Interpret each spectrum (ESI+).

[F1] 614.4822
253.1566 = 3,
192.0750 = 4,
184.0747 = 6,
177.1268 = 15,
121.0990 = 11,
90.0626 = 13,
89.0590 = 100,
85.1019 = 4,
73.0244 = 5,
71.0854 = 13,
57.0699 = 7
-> Ion formula probably C31H68NO10+. Confidence 0.53. Retention time: 5.1 min.
Chance of each structure for C31H64O10 [M+NH4]+: 35% CCCCCCCCCCCCCOCCOCCOCCOCCOCCOCCOCCOCCOCCO | 65% none of these
Fragment ions: 57.0699 = C4H9+ | 71.0854 = C5H11+ | 89.0590 = C4H9O2+ | 177.1268 = C12H17O+ | 184.0747 = C12H10NO+

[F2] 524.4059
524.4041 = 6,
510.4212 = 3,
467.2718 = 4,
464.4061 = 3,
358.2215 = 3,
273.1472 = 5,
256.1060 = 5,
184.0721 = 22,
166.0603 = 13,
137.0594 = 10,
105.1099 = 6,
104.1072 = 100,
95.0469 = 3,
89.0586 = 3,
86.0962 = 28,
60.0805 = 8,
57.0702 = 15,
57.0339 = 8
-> Likely formula C27H58NO6P ([M+H]+, ion C27H59NO6P+). Confidence 0.87. Retention time: 5.1 min.
Fragment ions: 57.0339 = C3H5O+ | 57.0702 = C4H9+ | 60.0805 = C3H10N+ | 86.0962 = C5H12N+ | 104.1072 = C5H14NO+ | 137.0594 = C8H9O2+ | 524.4041 = precursor

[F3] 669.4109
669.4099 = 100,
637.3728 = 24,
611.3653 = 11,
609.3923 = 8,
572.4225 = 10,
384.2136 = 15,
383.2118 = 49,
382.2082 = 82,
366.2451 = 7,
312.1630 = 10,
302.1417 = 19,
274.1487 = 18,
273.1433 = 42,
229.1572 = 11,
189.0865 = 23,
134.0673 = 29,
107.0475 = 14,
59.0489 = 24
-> Ion formula probably C34H63NaO9P+. This ion alone may not settle the call. Retention time: 5.1 min.

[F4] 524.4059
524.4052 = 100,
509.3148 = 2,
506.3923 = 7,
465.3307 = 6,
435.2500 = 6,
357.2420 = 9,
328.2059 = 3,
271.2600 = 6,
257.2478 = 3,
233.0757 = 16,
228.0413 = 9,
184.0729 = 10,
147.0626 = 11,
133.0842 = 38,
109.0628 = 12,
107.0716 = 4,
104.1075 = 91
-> Ion formula probably C27H59NO6P+. Confidence 0.64. Retention time: 5.1 min.
Fragment ions: 104.1075 = C5H14NO+ | 184.0729 = C5H15NO4P+ | 524.4052 = precursor

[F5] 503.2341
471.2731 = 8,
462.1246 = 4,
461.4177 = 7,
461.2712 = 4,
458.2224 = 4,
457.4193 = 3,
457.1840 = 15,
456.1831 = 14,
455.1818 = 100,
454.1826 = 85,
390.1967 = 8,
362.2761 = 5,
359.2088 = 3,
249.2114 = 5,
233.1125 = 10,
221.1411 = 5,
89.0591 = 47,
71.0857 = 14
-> Fragments with one fitting formula: 89.0591 C4H9O2+, 71.0857 C5H11+. Possible markers: 89.0591 (polyethylene glycol unit). No confident formula. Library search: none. Retention time: 5.1 min.

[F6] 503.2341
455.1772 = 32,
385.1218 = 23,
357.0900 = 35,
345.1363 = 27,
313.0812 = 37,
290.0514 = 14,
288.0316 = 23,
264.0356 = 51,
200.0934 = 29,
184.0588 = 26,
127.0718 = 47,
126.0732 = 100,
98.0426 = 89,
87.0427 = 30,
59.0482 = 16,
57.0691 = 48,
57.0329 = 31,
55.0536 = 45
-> Fragments with one fitting formula: 59.0482 C3H7O+, 57.0691 C4H9+, 57.0329 C3H5O+, 55.0536 C4H7+. No confident formula. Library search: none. Retention time: 5.1 min.

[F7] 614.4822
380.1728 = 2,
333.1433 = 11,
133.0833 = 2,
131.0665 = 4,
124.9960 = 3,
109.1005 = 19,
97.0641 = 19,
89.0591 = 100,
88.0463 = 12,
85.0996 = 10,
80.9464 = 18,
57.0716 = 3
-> Ion formula probably C31H68NO10+. Confidence 0.62. Retention time: 5.1 min.
Chance of each structure for C31H64O10 [M+NH4]+: 26% CCCCCCCCCCCCCOCCOCCOCCOCCOCCOCCOCCOCCOCCO | 74% none of these
Fragment ions: 89.0591 = C4H9O2+ | 97.0641 = C6H9O+ | 109.1005 = C8H13+

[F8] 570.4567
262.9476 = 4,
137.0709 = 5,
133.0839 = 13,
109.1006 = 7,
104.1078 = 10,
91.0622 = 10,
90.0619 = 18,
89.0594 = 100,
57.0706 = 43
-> Ion formula probably C29H64NO9+. A better scan would help confirm this. Confidence 0.68. Retention time: 5.1 min.
Fragment ions: 57.0706 = C4H9+ | 89.0594 = C4H9O2+ | 109.1006 = C8H13+

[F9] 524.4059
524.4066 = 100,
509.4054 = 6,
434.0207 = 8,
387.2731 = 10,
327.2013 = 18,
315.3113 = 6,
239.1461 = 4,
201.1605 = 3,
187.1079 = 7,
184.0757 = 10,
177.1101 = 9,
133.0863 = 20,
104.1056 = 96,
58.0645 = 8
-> The ion is C27H59NO6P+. A better scan would help confirm this. Retention time: 5.1 min.

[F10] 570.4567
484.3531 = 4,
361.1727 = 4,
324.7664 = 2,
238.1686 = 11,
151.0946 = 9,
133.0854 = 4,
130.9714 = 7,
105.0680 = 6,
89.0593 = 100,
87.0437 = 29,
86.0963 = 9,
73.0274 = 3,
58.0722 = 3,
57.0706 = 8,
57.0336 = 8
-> Ion formula probably C29H64NO9+. Confidence 0.53. Retention time: 5.2 min.
Fragment ions: 57.0336 = C3H5O+ | 57.0706 = C4H9+ | 87.0437 = C4H7O2+ | 89.0593 = C4H9O2+ | 133.0854 = C6H13O3+

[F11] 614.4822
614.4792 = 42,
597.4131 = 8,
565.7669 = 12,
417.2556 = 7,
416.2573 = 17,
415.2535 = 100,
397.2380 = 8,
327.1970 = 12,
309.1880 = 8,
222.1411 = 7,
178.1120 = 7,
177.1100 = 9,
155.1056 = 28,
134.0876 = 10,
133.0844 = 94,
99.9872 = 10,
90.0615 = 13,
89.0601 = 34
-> Ion formula probably C31H68NO10+. Confidence 0.59. Retention time: 5.2 min.
Chance of each structure for C31H64O10 [M+NH4]+: 18% CCCCCCCCCCCCCOCCOCCOCCOCCOCCOCCOCCOCCOCCO | 82% none of these
Fragment ions: 89.0601 = C4H9O2+ | 155.1056 = C9H15O2+ | 415.2535 = C18H39O10+ | 614.4792 = precursor

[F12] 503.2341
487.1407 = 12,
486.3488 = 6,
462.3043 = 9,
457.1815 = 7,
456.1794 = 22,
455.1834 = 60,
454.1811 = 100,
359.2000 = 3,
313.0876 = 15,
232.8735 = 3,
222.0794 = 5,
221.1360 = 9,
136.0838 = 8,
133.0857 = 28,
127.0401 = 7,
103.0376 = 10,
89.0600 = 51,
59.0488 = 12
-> Fragments with one fitting formula: 89.0600 C4H9O2+, 59.0488 C3H7O+. Possible markers: 89.0600 (polyethylene glycol unit). No confident formula. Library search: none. Retention time: 5.2 min.

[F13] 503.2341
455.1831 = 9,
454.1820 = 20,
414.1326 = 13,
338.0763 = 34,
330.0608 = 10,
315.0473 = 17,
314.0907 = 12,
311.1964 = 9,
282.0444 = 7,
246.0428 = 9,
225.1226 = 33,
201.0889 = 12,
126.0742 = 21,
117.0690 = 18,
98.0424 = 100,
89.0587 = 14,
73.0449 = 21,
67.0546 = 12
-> Fragments with one fitting formula: 117.0690 C9H9+, 67.0546 C5H7+. No confident formula. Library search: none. Retention time: 5.2 min.

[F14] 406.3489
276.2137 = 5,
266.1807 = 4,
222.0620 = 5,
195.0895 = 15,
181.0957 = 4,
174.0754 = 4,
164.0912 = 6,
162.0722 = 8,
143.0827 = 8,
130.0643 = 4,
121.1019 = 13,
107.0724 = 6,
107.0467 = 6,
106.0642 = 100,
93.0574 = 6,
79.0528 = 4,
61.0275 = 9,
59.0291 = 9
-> Fragments with one fitting formula: 121.1019 C9H13+, 106.0642 C7H8N+, 61.0275 C2H5O2+. Ranked ion formulas (unconfirmed): C29H44N+ (score 0.27, explains 36%). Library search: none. Retention time: 5.2 min.

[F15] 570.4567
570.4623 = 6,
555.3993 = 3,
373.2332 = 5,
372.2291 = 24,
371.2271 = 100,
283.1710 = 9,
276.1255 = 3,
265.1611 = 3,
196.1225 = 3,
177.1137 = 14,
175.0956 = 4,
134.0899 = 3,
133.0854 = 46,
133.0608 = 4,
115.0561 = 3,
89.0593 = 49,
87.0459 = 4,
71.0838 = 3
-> Likely formula C29H60O9 ([M+NH4]+, ion C29H64NO9+). A better scan would help confirm this. Confidence 0.70. Retention time: 5.3 min.
Chance of each structure for C29H60O9 [M+NH4]+: 13% CCCCCCCCCCCCCOCCOCCOCCOCCOCCOCCOCCOCCO | 87% none of these
Fragment ions: 89.0593 = C4H9O2+ | 133.0854 = C6H13O3+ | 371.2271 = C16H35O9+ | 570.4623 = precursor

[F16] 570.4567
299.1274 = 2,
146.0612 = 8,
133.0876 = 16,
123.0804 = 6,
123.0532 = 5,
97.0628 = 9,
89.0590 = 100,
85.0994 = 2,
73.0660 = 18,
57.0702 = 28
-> Tentatively CCCCCCCCCCCCCOCCOCCOCCOCCOCCOCCOCCOCCO or a related isomer (C29H60O9, [M+NH4]+). Confidence 0.51. Retention time: 5.3 min.
Chance of each structure for C29H60O9 [M+NH4]+: 51% CCCCCCCCCCCCCOCCOCCOCCOCCOCCOCCOCCOCCO | 5% CC(C)CCCCCCCCCCOCCOCCOCCOCCOCCOCCOCCOCCO | 4% CCCCCCCCCCCC(C)OCCOCCOCCOCCOCCOCCOCCOCCO | 40% none of these
Fragment ions: 57.0702 = C4H9+ | 89.0590 = C4H9O2+ | 123.0804 = C8H11O+

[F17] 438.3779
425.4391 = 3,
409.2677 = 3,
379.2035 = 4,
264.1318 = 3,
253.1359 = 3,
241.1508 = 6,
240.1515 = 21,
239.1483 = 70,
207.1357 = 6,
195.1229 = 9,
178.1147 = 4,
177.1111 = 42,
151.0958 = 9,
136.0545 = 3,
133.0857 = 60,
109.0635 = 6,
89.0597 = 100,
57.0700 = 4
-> Likely formula C23H48O6 ([M+NH4]+, ion C23H52NO6+). Confidence 0.88. Retention time: 5.4 min.
Chance of each structure for C23H48O6 [M+NH4]+: 13% 2-[2-[2-[2-(2-tridecoxyethoxy)ethoxy]ethoxy]ethoxy]ethanol, CCCCCCCCCCCCCOCCOCCOCCOCCOCCO | 8% CCCCCCCCCCCC(C)OCCOCCOCCOCCOCCO (in silico) | 3% CCCCCCCC(CCCCC)OCCOCCOCCOCCOCCO | 76% none of these
Fragment ions: 151.0958 = C6H15O4+ | 195.1229 = C8H19O5+ | 239.1483 = C10H23O6+

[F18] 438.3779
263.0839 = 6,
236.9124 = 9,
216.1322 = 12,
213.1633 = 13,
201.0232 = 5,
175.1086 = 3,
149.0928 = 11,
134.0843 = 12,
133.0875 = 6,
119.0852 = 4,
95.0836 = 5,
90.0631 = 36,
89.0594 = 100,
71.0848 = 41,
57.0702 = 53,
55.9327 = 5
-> Ion formula probably C23H52NO6+. Confidence 0.53. Retention time: 5.4 min.
Chance of each structure for C23H48O6 [M+NH4]+: 36% 2-[2-[2-[2-(2-tridecoxyethoxy)ethoxy]ethoxy]ethoxy]ethanol, CCCCCCCCCCCCCOCCOCCOCCOCCOCCO | 64% none of these
Fragment ions: 57.0702 = C4H9+ | 71.0848 = C5H11+ | 119.0852 = C9H11+ | 213.1633 = C16H21+

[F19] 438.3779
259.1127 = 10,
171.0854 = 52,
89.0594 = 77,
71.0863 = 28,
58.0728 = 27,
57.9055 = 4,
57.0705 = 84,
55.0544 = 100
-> Likely formula C23H48O6 ([M+NH4]+, ion C23H52NO6+). Confidence 0.81. Retention time: 5.4 min.
Chance of each structure for C23H48O6 [M+NH4]+: 25% 2-[2-[2-[2-(2-tridecoxyethoxy)ethoxy]ethoxy]ethoxy]ethanol, CCCCCCCCCCCCCOCCOCCOCCOCCOCCO | 75% none of these
Fragment ions: 55.0544 = C4H7+ | 57.0705 = C4H9+ | 71.0863 = C5H11+

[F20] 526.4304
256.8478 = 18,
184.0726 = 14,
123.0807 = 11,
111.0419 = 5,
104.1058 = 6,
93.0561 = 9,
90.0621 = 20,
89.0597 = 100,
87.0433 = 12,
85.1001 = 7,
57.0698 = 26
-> Ion formula probably C27H60NO8+. A better scan would help confirm this. Confidence 0.72. Retention time: 5.4 min.
Chance of each structure for C27H56O8 [M+NH4]+: 13% CCCCCCCCCCCCCOCCOCCOCCOCCOCCOCCOCCO | 5% CCCCCCCOCCOCCOCCOCCOCCOCCOCCOCCCCCC | 4% CCCCCCCCOCCOCCOCCOCCOCCOCCOCCOCCCCC | 78% none of these
Fragment ions: 57.0698 = C4H9+ | 85.1001 = C6H13+ | 87.0433 = C4H7O2+ | 123.0807 = C8H11O+ | 184.0726 = C9H12O4+•

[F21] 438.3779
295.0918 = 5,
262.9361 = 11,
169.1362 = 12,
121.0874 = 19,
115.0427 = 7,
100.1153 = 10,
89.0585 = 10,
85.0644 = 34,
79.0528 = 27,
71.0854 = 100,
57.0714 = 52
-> Ion formula probably C23H52NO6+. A better scan would help confirm this. Retention time: 5.4 min.

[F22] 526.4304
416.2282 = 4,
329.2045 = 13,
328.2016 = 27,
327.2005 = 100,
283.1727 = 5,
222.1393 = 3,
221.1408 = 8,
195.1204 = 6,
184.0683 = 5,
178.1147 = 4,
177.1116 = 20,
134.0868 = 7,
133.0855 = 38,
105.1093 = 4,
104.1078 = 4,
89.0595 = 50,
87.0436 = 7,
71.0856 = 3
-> Likely formula C27H56O8 ([M+NH4]+, ion C27H60NO8+). Confidence 0.88. Retention time: 5.4 min.
Chance of each structure for C27H56O8 [M+NH4]+: 18% CCCCCCCCCCCCCOCCOCCOCCOCCOCCOCCOCCO | 6% CCCCCCCCCCCC(C)OCCOCCOCCOCCOCCOCCOCCO (in silico) | 76% none of these
Fragment ions: 87.0436 = C4H7O2+ | 327.2005 = C14H31O8+

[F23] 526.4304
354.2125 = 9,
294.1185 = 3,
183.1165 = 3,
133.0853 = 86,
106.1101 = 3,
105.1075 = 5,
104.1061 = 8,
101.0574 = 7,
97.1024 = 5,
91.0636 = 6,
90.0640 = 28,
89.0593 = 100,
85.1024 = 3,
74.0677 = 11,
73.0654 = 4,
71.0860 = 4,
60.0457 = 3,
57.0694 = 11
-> Ion formula probably C27H60NO8+. Confidence 0.62. Retention time: 5.4 min.
Chance of each structure for C27H56O8 [M+NH4]+: 23% CCCCCCCCCCCCCOCCOCCOCCOCCOCCOCCOCCO | 3% CC(C)CCCCCCCCCCOCCOCCOCCOCCOCCOCCOCCO | 3% CCCCCCCCCCCC(C)OCCOCCOCCOCCOCCOCCOCCO (in silico) | 71% none of these
Fragment ions: 57.0694 = C4H9+ | 71.0860 = C5H11+

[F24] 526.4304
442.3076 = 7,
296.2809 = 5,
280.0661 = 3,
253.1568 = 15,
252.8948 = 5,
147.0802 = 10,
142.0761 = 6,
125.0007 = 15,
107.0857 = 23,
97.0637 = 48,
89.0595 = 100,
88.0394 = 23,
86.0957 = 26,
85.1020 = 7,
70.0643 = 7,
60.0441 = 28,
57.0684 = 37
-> The ion is C27H60NO8+. Likely class: Organooxygen compounds. A better scan would help confirm this. Confidence 0.97. Retention time: 5.4 min.
Fragment ions: 85.1020 = C6H13+ | 107.0857 = C8H11+ | 147.0802 = C10H11O+

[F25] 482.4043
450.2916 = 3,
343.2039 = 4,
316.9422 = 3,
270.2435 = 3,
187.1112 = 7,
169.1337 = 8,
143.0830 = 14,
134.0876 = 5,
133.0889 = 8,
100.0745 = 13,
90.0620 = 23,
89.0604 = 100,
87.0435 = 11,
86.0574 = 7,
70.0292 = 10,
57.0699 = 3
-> Likely formula C25H52O7 ([M+NH4]+, ion C25H56NO7+). Likely class: Organooxygen compounds. A better scan would help confirm this. Confidence 0.87. Retention time: 5.4 min.
Chance of each structure for C25H52O7 [M+NH4]+: 25% CCCCCCCCCCCCCOCCOCCOCCOCCOCCOCCO | 5% CCCCCCCCCCCC(C)OCCOCCOCCOCCOCCOCCO (in silico) | 70% none of these
Fragment ions: 87.0435 = C4H7O2+ | 187.1112 = C13H15O+

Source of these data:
Source: Tunicata
MS platform: 6545 Q-TOF LC/MS
Preparation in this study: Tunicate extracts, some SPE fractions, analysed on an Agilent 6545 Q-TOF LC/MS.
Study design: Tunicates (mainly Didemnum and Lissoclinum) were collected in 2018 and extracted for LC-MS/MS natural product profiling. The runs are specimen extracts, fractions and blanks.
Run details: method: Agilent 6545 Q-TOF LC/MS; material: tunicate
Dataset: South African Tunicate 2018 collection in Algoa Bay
